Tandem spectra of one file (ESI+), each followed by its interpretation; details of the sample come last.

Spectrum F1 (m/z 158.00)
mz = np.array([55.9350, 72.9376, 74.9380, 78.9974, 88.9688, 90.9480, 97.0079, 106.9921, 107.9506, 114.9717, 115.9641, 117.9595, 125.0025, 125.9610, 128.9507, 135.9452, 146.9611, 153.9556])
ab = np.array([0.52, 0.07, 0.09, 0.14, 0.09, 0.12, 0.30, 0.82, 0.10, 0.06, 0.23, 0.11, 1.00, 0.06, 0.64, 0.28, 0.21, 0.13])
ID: Reads as inorganic or metal-containing ion. Estimated probability 0.80. Retention time: 3.2 min.

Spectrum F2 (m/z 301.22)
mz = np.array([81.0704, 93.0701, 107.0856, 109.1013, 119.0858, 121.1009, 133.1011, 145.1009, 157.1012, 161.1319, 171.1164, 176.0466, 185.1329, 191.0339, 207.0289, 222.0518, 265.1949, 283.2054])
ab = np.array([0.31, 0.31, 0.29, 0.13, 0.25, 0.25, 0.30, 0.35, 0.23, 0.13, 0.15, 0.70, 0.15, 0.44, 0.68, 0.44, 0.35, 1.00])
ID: By mass alone: 109.1013 C8H13+, 93.0701 C7H9+, 81.0704 C6H9+. Retention time: 3.2 min.

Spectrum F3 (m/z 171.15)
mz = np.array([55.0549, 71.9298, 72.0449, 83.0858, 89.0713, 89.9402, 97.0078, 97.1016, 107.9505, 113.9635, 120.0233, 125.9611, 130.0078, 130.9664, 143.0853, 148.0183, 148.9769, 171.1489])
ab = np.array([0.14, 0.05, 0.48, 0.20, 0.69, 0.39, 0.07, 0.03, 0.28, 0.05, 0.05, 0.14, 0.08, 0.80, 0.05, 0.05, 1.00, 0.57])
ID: By mass alone: 89.0713 C3H9N2O+, 83.0858 C6H11+, 72.0449 C3H6NO+, 55.0549 C4H7+. Retention time: 3.2 min.

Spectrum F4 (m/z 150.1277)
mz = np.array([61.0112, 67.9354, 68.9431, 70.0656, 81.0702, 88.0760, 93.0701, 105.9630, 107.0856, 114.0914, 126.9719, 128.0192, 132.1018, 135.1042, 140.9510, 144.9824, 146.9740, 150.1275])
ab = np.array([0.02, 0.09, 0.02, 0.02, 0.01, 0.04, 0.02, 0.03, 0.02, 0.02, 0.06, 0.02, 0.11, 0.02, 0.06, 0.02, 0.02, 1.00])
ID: By mass alone: 107.0856 C8H11+, 93.0701 C7H9+, 81.0702 C6H9+, 70.0656 C4H8N+. Commonly read as 70.0656 (proline immonium), though other structures fit. Retention time: 3.3 min.

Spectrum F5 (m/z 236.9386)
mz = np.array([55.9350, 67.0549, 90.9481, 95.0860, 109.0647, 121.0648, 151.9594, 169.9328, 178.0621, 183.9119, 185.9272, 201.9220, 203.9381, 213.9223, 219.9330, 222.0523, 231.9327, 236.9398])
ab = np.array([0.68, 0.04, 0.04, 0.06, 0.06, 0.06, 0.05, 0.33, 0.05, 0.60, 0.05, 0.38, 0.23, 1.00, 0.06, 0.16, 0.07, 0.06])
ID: Reads as inorganic or metal-containing ion. Estimated probability 0.80. Retention time: 3.3 min.

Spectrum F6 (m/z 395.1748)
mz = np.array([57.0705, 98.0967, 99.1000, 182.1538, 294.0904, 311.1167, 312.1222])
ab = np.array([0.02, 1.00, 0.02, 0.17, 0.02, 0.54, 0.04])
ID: By mass alone: 98.0967 C6H12N+. Retention time: 3.3 min.

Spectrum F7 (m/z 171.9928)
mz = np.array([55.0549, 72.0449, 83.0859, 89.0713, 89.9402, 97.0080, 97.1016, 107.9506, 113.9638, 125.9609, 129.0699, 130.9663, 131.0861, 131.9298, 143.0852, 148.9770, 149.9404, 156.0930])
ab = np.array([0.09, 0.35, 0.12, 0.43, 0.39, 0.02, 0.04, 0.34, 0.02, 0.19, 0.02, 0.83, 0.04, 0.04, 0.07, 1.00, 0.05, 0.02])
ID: Reads as inorganic or metal-containing ion. Estimated probability 0.80. Retention time: 3.3 min.

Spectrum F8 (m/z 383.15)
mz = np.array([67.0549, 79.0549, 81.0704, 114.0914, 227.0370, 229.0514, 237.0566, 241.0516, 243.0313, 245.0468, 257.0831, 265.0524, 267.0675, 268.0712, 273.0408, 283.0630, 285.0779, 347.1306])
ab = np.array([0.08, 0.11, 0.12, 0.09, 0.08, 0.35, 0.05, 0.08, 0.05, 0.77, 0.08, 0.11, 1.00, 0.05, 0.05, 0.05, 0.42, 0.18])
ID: By mass alone: 114.0914 C6H12NO+, 81.0704 C6H9+, 79.0549 C6H7+, 67.0549 C5H7+. Retention time: 3.3 min.

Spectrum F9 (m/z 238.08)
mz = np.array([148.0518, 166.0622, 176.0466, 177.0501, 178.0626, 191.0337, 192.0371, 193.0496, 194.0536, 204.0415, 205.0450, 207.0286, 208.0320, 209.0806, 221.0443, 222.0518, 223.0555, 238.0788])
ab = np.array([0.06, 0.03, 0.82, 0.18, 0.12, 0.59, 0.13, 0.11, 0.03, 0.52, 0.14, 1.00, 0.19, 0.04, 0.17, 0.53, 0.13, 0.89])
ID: Ion formula probably C12H13O5+. What was isolated is the M+1 isotope of that ion. Estimated probability 0.67. Retention time: 3.3 min.

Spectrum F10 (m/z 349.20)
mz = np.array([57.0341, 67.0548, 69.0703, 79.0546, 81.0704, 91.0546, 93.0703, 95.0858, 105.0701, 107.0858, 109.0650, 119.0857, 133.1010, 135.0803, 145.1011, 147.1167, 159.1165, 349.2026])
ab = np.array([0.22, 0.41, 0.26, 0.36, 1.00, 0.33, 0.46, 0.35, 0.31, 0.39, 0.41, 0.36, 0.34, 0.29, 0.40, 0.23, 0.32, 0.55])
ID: By mass alone: 159.1165 C12H15+, 135.0803 C9H11O+, 119.0857 C9H11+, 109.0650 C7H9O+, 107.0858 C8H11+, 105.0701 C8H9+, 95.0858 C7H11+, 93.0703 C7H9+, 91.0546 C7H7+, 81.0704 C6H9+, 79.0546 C6H7+, 69.0703 C5H9+, 67.0548 C5H7+, 57.0341 C3H5O+. Commonly read as 91.0546 (benzyl or tropylium), though other structures fit. Retention time: 3.3 min.

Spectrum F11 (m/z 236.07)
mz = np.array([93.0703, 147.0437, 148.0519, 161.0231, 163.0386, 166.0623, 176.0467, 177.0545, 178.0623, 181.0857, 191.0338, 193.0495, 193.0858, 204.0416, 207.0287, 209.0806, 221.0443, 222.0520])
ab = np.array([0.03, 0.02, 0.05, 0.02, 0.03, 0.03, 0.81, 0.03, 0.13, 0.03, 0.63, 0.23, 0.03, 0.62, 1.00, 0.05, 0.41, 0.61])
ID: Likely calcium adduct ion: CaC9H17O3Na+. Estimated probability 0.84. Retention time: 3.3 min.

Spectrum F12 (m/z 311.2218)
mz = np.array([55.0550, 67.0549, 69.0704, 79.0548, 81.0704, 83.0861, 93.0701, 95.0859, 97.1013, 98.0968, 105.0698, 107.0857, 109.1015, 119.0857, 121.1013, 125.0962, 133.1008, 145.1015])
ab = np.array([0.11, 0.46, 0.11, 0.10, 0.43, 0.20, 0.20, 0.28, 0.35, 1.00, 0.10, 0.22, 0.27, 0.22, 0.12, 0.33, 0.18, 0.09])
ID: By mass alone: 125.0962 C8H13O+, 119.0857 C9H11+, 109.1015 C8H13+, 107.0857 C8H11+, 105.0698 C8H9+, 98.0968 C6H12N+, 97.1013 C7H13+, 95.0859 C7H11+, 93.0701 C7H9+, 83.0861 C6H11+, 81.0704 C6H9+, 79.0548 C6H7+, 69.0704 C5H9+, 67.0549 C5H7+. Retention time: 3.3 min.

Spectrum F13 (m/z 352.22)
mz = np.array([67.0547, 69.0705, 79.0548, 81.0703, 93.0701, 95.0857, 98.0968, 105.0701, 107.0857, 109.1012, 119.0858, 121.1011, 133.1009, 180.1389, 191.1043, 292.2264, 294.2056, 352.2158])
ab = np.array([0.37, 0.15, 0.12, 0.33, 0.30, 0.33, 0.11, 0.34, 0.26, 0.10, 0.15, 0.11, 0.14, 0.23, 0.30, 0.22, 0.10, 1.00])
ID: By mass alone: 119.0858 C9H11+, 109.1012 C8H13+, 107.0857 C8H11+, 105.0701 C8H9+, 98.0968 C6H12N+, 95.0857 C7H11+, 93.0701 C7H9+, 81.0703 C6H9+, 79.0548 C6H7+, 69.0705 C5H9+, 67.0547 C5H7+. Retention time: 3.4 min.

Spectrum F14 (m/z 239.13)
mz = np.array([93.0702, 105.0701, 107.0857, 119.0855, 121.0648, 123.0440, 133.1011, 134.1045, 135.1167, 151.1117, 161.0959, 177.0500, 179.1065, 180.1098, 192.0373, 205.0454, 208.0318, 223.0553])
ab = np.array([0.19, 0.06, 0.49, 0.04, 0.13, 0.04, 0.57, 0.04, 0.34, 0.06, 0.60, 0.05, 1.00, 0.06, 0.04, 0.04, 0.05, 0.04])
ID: By mass alone: 107.0857 C8H11+, 105.0701 C8H9+, 93.0702 C7H9+. Retention time: 3.4 min.

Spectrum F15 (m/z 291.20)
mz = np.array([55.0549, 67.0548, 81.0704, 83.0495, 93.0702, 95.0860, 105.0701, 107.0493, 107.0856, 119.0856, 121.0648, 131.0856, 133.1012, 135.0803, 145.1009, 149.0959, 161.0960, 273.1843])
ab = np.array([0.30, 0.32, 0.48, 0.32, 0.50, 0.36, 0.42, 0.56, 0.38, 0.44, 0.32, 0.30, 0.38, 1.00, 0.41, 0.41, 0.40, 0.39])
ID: By mass alone: 83.0495 C5H7O+, 81.0704 C6H9+, 67.0548 C5H7+, 55.0549 C4H7+. Retention time: 3.4 min.

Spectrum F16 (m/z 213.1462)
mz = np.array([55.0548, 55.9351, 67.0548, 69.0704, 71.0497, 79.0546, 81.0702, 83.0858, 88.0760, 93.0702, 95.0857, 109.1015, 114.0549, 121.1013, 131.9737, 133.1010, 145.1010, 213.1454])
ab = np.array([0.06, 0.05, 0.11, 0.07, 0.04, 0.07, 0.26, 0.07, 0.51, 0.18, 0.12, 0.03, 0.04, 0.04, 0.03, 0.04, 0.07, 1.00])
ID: Not annotated. Retention time: 3.4 min.

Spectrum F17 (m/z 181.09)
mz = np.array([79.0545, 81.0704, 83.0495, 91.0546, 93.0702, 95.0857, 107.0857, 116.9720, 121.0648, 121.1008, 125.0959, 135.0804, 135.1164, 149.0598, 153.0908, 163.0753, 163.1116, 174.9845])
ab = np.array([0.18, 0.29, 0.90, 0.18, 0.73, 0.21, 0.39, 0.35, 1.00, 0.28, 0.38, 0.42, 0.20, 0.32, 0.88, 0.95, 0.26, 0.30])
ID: Not annotated. Retention time: 3.4 min.

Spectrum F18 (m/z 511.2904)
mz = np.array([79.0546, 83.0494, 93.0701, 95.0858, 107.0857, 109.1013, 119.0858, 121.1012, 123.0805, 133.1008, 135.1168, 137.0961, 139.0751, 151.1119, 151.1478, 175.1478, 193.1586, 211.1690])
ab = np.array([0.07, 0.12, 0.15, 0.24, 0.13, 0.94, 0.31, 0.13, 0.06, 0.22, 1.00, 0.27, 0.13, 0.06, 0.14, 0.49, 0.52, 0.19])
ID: By mass alone: 151.1478 C11H19+, 151.1119 C10H15O+, 137.0961 C9H13O+, 123.0805 C8H11O+, 119.0858 C9H11+, 109.1013 C8H13+, 107.0857 C8H11+, 95.0858 C7H11+, 93.0701 C7H9+, 83.0494 C5H7O+, 79.0546 C6H7+. Retention time: 3.4 min.

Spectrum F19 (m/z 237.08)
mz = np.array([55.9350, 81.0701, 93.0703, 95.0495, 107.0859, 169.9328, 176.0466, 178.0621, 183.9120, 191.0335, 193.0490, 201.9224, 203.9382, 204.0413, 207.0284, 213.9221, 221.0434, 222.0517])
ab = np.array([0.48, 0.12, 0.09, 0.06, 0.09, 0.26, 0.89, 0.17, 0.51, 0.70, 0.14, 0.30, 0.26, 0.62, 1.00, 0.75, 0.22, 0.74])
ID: By mass alone: 107.0859 C8H11+, 95.0495 C6H7O+, 93.0703 C7H9+, 81.0701 C6H9+. Retention time: 3.4 min.

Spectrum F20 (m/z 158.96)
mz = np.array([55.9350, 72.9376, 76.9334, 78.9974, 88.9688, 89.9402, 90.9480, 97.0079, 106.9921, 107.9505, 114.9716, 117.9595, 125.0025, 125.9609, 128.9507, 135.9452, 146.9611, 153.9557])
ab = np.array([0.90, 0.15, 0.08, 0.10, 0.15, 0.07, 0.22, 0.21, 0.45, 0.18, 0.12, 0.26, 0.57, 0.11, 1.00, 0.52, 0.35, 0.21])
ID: Reads as inorganic or metal-containing ion. Estimated probability 0.80. Retention time: 3.5 min.

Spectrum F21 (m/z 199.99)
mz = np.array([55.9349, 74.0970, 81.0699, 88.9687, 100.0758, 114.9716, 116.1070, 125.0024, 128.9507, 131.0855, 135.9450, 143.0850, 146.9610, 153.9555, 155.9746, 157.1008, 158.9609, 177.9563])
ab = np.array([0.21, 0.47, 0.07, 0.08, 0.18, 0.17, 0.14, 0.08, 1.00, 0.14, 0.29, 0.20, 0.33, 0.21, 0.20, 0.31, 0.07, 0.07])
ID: Likely iron adduct ion: FeC4H13O3Cl+. Estimated probability 0.94. Retention time: 3.5 min.

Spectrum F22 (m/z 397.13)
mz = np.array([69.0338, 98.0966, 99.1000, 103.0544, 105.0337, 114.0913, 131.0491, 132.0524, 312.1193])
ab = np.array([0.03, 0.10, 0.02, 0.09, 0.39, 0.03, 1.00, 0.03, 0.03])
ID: By mass alone: 103.0544 C8H7+, 98.0966 C6H12N+. Retention time: 3.5 min.

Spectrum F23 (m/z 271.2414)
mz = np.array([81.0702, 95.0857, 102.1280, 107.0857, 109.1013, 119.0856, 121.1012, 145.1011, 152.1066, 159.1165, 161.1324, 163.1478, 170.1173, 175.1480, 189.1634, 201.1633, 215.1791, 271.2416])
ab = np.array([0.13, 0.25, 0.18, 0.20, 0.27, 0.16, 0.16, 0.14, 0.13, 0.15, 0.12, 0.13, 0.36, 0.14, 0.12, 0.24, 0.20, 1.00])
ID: By mass alone: 163.1478 C12H19+, 161.1324 C12H17+, 159.1165 C12H15+, 119.0856 C9H11+, 109.1013 C8H13+, 107.0857 C8H11+, 95.0857 C7H11+, 81.0702 C6H9+. Retention time: 3.5 min.

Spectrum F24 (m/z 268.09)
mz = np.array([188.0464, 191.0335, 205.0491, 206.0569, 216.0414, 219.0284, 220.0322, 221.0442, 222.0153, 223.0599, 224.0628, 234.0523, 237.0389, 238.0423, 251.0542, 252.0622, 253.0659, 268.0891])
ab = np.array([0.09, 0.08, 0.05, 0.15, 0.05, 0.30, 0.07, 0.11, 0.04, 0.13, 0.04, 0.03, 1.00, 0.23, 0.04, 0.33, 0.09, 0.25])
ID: Likely formula C13H14O6 ([M+H]+, ion C13H15O6+). What was isolated is the M+1 isotope of that ion. Estimated probability 0.83. Retention time: 3.5 min.

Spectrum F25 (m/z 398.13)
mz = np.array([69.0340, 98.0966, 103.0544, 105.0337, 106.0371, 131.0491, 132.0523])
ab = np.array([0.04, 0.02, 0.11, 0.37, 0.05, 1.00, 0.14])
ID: Ion formula probably C22H21O7+. What was isolated is the M+1 isotope of that ion. Estimated probability 0.59. Retention time: 3.5 min.

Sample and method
Species: Euphorbiaceae
Acquired on: Q-Exactive Plus
Preparation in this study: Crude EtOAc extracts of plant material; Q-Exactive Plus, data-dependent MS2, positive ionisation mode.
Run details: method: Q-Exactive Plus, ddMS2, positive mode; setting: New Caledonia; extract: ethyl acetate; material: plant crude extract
Study: New Caledonian Euphorbiaceae part1
